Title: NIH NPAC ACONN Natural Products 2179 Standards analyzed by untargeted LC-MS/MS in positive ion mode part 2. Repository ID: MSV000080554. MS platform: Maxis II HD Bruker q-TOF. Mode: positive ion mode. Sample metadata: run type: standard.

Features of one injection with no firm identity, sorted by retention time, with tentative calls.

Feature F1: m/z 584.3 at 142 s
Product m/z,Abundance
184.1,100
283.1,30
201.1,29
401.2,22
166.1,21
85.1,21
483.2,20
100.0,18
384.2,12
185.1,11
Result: C27H46N5O9+; most likely C27H45N5O9 as [M+H]+. No structure assigned. (p = 0.76)

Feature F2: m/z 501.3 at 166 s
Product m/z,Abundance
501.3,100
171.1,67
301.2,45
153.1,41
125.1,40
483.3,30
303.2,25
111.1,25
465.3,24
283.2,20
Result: Likely CC1OC(=O)C(C)C1CC(=O)C(C)(O)C1CCC2(O)C3=CC(=O)C4CC(O)C(O)CC4(C)C3CCC12C (C29H42O8, [M+H-H2O]+). (p = 0.75).
Structure candidates for C29H42O8 [M+H-H2O]+, most likely first: CC1OC(=O)C(C)C1CC(=O)C(C)(O)C1CCC2(O)C3=CC(=O)C4CC(O)C(O)CC4(C)C3CCC12C: 75%; none of these: 25%

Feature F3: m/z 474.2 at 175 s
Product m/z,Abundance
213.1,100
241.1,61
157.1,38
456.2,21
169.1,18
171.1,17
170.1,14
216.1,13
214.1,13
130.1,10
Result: Tentatively CC(C)CC1NC2N(C1=O)c1ccccc1C2(O)CC1C(=O)NCc2nc3ccccc3c(=O)n21 or a related isomer (C26H27N5O4, [M+H]+). (p = 0.65).
Structure candidates for C26H27N5O4 [M+H]+, most likely first: CC(C)CC1NC2N(C1=O)c1ccccc1C2(O)CC1C(=O)NCc2nc3ccccc3c(=O)n21: 65%; none of these: 35%
